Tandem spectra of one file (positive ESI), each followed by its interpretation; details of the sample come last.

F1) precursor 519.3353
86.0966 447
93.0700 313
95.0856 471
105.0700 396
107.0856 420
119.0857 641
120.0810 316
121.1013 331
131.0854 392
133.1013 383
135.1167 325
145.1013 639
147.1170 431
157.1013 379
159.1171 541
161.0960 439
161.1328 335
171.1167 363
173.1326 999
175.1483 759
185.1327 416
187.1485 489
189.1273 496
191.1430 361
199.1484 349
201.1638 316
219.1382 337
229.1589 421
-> Small ions: 173.1326 C13H17+, 171.1167 C13H15+, 161.1328 C12H17+, 159.1171 C12H15+, 157.1013 C12H13+, 147.1170 C11H15+, 145.1013 C11H13+, 135.1167 C10H15+, 133.1013 C10H13+, 131.0854 C10H11+, 121.1013 C9H13+, 120.0810 C8H10N+, 119.0857 C9H11+, 107.0856 C8H11+, 105.0700 C8H9+, 95.0856 C7H11+, 93.0700 C7H9+, 86.0966 C5H12N+. No formula scored well. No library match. RT = 208 s

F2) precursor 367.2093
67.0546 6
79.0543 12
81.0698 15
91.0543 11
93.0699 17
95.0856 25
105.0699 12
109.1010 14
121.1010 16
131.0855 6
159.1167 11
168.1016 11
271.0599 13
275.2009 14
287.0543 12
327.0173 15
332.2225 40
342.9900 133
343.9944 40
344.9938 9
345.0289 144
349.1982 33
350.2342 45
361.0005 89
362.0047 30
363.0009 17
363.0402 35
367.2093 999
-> C18H32NaO6+; most likely C18H32O6 as [M+Na]+. No structure assigned. RT = 212 s

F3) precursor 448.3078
67.0546 148 C5H7+
76.0396 295 C2H6NO2+
81.0701 290 C6H9+
89.0600 162
93.0700 194 C7H9+
95.0857 289 C7H11+
107.0854 246 C8H11+
109.1012 190 C8H13+
121.1014 172 C9H13+
133.1013 171 C10H13+
135.1168 145 C10H15+
136.0618 999
145.0284 139 C9H5O2+
145.1014 197 C11H13+
147.1169 164 C11H15+
157.1014 150 C12H13+
158.0812 201 C7H12NO3+
159.1167 214 C12H15+
177.0547 258 C10H9O3+
199.1480 126 C15H19+
209.1334 193 C16H17+
213.1642 180 C16H21+
227.1442 175 C16H19O+
319.2417 297 C24H31+
337.2524 479 C24H33O+
338.2566 153
412.2857 602 C26H38NO3+
413.2906 206
-> Ion formula probably C26H42NO5+. A better scan would help confirm this. RT = 206 s

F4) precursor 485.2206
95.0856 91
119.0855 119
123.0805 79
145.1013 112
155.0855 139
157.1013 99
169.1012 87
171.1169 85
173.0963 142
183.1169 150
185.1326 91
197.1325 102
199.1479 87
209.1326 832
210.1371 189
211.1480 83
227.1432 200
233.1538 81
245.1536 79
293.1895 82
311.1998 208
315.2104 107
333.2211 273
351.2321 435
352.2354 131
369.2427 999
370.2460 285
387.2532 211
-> C24H37O8S+; most likely C24H36O8S as [M+H]+. No structure assigned. RT = 207 s

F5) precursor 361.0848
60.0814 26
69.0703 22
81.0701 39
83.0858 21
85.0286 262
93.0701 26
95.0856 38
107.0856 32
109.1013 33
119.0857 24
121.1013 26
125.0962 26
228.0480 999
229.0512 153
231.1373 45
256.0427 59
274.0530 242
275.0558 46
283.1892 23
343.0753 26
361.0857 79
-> Ranked ion formulas (unconfirmed): C17H17N2O5S+ 0.74. The first would be C17H16N2O5S as [M+H]+. If C17H17N2O5S+: fragment formulas: 274.0530 C14H12NO3S+, 256.0427 C14H10NO2S+, 228.0480 C13H10NOS+, 85.0286 C4H5O2+. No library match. RT = 207 s

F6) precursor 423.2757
60.0813 208
81.0701 336 C6H9+
85.0285 999 C4H5O2+
93.0701 204 C7H9+
95.0856 403 C7H11+
105.0698 205 C8H9+
107.0856 241 C8H11+
109.0649 192 C7H9O+
109.1013 274 C8H13+
121.1012 220 C9H13+
123.0441 479 C7H7O2+
135.1168 196 C10H15+
145.1011 256 C11H13+
147.1169 223 C11H15+
157.1010 248 C12H13+
159.1168 206 C12H15+
169.0862 222 C9H13O3+
211.1481 251 C16H19+
225.1640 168 C17H21+
263.1631 414 C16H23O3+
323.2352 173 C23H31O+
333.2218 228 C24H29O+
351.2321 932 C24H31O2+
352.2362 258
369.2427 762 C24H33O3+
370.2464 221
387.2516 354 C24H35O4+
405.2652 578 C24H37O5+
-> Ion formula probably C24H39O6+. This ion alone may not settle the call. RT = 205 s

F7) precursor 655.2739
70.0655 148 C4H8N+
72.0811 105 C4H10N+
84.0810 38
85.0286 32
86.0966 177 C5H12N+
87.0442 32
89.0599 171
107.0853 44 C8H11+
110.0714 41 C5H8N3+
116.0707 41 C5H10NO2+
120.0808 79 C8H10N+
127.0391 36
129.1028 36
133.0860 98
163.0614 36
227.0552 126
311.1357 399
317.1262 139
319.1059 132
361.1165 999
362.1190 214
393.1427 167
483.1770 121
502.1902 36
579.2593 36
623.2490 328 C33H36N4NaO7+
624.2470 100
655.2706 209 C34H40N4NaO8+ (precursor)
-> Ion formula probably C34H40N4NaO8+. RT = 204 s.
Structure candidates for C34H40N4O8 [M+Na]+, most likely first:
C=CC1=C(C)C(Cc2[nH]c(C3c4[nH]c(CC5NC(=O)C(C)=C5CCO)c(C)c4C(=O)C3C(=O)OC)c(CCC(=O)O)c2C)NC1=O, p=0.44
something else, p=0.56

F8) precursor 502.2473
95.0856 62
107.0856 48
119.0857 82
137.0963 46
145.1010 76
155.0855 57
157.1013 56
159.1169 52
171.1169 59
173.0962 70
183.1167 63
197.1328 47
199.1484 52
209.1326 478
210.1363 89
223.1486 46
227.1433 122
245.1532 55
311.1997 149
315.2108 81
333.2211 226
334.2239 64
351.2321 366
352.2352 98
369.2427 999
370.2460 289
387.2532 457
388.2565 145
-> C24H40NO8S+; most likely C24H36O8S as [M+NH4]+. No structure assigned. RT = 207 s

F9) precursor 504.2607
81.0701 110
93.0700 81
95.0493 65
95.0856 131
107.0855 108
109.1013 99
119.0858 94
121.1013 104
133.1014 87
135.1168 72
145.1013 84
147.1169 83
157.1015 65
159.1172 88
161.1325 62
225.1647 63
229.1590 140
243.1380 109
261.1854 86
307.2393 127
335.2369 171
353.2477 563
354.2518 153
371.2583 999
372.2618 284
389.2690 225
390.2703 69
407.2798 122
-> Composition C24H42NO8S+; not identified further. RT = 210 s

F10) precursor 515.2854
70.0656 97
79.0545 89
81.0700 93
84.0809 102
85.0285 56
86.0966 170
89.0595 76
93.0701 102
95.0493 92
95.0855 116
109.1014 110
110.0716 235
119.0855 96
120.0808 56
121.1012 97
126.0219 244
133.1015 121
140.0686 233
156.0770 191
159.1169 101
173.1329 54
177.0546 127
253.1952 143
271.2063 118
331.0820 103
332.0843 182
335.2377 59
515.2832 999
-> Small ions: 173.1329 C13H17+, 159.1169 C12H15+, 133.1015 C10H13+, 121.1012 C9H13+, 120.0808 C8H10N+, 119.0855 C9H11+, 109.1014 C8H13+, 95.0855 C7H11+, 95.0493 C6H7O+, 93.0701 C7H9+, 89.0595 C4H9O2+, 86.0966 C5H12N+, 85.0285 C4H5O2+, 84.0809 C5H10N+, 81.0700 C6H9+, 79.0545 C6H7+, 70.0656 C4H8N+. No formula scored well. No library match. RT = 208 s

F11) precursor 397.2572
60.0813 110
67.0546 37 C5H7+
69.0703 59 C5H9+
81.0701 83 C6H9+
85.0286 358 C4H5O2+
93.0700 39 C7H9+
95.0855 129 C7H11+
107.0855 67 C8H11+
109.1012 156 C8H13+
121.1011 119 C9H13+
123.1167 54 C9H15+
133.1011 38 C10H13+
135.1168 57 C10H15+
145.1014 32 C11H13+
159.1168 39 C12H15+
175.1487 32 C13H19+
177.1639 32 C13H21+
201.1635 47 C15H21+
235.1307 36
321.2070 33 C19H29O4+
327.0176 74
345.0285 517
346.0318 162
363.0388 148
364.0432 33
379.2471 74 C22H35O5+
380.2861 38
397.2572 999 C22H37O6+ (precursor)
-> Ion formula probably C22H37O6+. A better scan would help confirm this. RT = 212 s

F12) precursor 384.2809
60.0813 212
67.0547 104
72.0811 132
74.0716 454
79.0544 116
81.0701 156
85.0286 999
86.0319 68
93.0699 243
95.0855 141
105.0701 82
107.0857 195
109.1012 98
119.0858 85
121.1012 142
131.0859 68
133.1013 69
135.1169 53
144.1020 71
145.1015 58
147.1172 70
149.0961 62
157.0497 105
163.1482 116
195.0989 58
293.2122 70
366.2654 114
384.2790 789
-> Small ions: 163.1482 C12H19+, 147.1172 C11H15+, 145.1015 C11H13+, 144.1020 C7H14NO2+, 135.1169 C10H15+, 133.1013 C10H13+, 131.0859 C10H11+, 121.1012 C9H13+, 119.0858 C9H11+, 109.1012 C8H13+, 107.0857 C8H11+, 105.0701 C8H9+, 95.0855 C7H11+, 93.0699 C7H9+, 85.0286 C4H5O2+, 81.0701 C6H9+, 79.0544 C6H7+, 74.0716 C2H8N3+, 72.0811 C4H10N+, 67.0547 C5H7+, 60.0813 C3H10N+. No formula scored well. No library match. RT = 208 s

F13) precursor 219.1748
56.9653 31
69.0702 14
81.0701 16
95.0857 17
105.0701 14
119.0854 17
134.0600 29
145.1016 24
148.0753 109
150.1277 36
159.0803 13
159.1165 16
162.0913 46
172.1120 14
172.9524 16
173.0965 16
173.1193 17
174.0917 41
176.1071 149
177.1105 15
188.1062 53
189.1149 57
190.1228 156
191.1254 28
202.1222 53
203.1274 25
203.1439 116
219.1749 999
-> Composition C15H23O+; not identified further. RT = 210 s

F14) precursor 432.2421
67.0547 130 C5H7+
69.0703 319 C5H9+
81.0701 232 C6H9+
83.0857 187 C6H11+
85.0286 296 C4H5O2+
93.0699 169 C7H9+
95.0856 257 C7H11+
107.0856 171 C8H11+
109.1013 269 C8H13+
119.0853 135 C9H11+
121.1012 158 C9H13+
125.0960 174 C8H13O+
135.1170 136 C10H15+
139.1118 286 C9H15O+
146.0271 187 C5H8NO2S+
147.1169 144 C11H15+
173.1173 250 C9H17O3+
193.1227 151 C12H17O2+
211.1324 232 C12H19O3+
232.1004 152 C10H18NO3S+
240.1053 280 C12H18NO2S+
275.2000 191 C18H27O2+
293.2106 999 C18H29O3+
294.2145 215
304.1196 195 C13H22NO5S+
311.2206 146 C18H31O4+
414.2317 291 C21H36NO5S+
432.2376 339 C21H38NO6S+ (precursor)
-> Ion formula probably C21H38NO6S+. A better scan would help confirm this. RT = 211 s

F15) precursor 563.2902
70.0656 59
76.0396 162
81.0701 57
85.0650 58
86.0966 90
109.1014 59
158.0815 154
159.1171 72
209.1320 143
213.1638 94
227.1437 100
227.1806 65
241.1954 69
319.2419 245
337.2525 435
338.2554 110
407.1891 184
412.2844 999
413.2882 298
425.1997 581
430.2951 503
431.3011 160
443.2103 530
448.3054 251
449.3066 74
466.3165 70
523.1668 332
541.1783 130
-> Small ions: 159.1171 C12H15+, 158.0815 C7H12NO3+, 109.1014 C8H13+, 86.0966 C5H12N+, 85.0650 C5H9O+, 81.0701 C6H9+, 76.0396 C2H6NO2+, 70.0656 C4H8N+. No formula scored well. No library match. RT = 206 s

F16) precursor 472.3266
60.0813 259 C3H10N+
67.0546 88 C5H7+
81.0701 145 C6H9+
83.0857 55 C6H11+
85.0286 848 C4H5O2+
91.0545 61 C7H7+
93.0700 79 C7H9+
95.0855 130 C7H11+
105.0699 66 C8H9+
107.0857 94 C8H11+
109.1013 68 C8H13+
119.0857 103 C9H11+
121.1012 105 C9H13+
131.0855 70 C10H11+
133.1012 110 C10H13+
135.1169 75 C10H15+
144.1022 103 C7H14NO2+
145.1012 99 C11H13+
147.1167 87 C11H15+
149.0960 66 C10H13O+
159.1170 88 C12H15+
161.1322 51 C12H17+
163.1121 68 C11H15O+
173.1320 71 C13H17+
275.2004 216
377.2325 60 C22H33O5+
454.3175 50 C25H44NO6+
472.3275 999 C25H46NO7+ (precursor)
-> C25H46NO7+; most likely C25H45NO7 as [M+H]+. No structure assigned. Class: Fatty Acyls. RT = 208 s

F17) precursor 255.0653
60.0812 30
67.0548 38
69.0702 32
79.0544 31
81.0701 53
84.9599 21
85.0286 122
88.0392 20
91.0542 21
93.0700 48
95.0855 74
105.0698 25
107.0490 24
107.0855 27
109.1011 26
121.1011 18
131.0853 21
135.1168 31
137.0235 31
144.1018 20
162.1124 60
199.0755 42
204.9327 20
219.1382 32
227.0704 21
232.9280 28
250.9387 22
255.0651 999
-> Composition C15H11O4+; not identified further. This ion alone may not settle the call. RT = 206 s

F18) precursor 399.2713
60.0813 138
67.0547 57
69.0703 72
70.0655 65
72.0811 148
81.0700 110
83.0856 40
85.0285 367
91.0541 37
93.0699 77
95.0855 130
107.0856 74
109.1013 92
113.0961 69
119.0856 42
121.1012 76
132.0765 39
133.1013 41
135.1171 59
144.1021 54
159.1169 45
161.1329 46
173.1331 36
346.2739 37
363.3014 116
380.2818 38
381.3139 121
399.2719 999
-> Small ions: 173.1331 C13H17+, 161.1329 C12H17+, 159.1169 C12H15+, 144.1021 C7H14NO2+, 135.1171 C10H15+, 133.1013 C10H13+, 121.1012 C9H13+, 119.0856 C9H11+, 109.1013 C8H13+, 107.0856 C8H11+, 95.0855 C7H11+, 93.0699 C7H9+, 91.0541 C7H7+, 85.0285 C4H5O2+, 83.0856 C6H11+, 81.0700 C6H9+, 72.0811 C4H10N+, 70.0655 C4H8N+, 69.0703 C5H9+, 67.0547 C5H7+, 60.0813 C3H10N+. No formula scored well. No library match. RT = 210 s

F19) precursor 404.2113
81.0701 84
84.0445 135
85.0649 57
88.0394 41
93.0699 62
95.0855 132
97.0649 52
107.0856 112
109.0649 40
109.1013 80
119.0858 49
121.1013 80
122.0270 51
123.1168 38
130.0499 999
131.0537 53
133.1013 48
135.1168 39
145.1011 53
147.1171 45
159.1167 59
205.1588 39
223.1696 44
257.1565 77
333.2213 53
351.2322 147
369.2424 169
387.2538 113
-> Small ions: 159.1167 C12H15+, 145.1011 C11H13+, 130.0499 C5H8NO3+, 121.1013 C9H13+, 109.1013 C8H13+, 107.0856 C8H11+, 97.0649 C6H9O+, 95.0855 C7H11+, 93.0699 C7H9+, 85.0649 C5H9O+, 84.0445 C4H6NO+, 81.0701 C6H9+. No formula scored well. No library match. RT = 209 s

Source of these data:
Sample origin: Mus musculus
Mass spectrometer: Q Exactive
Preparation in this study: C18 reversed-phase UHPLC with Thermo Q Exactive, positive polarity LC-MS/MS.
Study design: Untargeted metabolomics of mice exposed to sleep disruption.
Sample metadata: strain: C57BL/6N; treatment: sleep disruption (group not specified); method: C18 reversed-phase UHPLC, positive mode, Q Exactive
Title: ONR MouseStudy
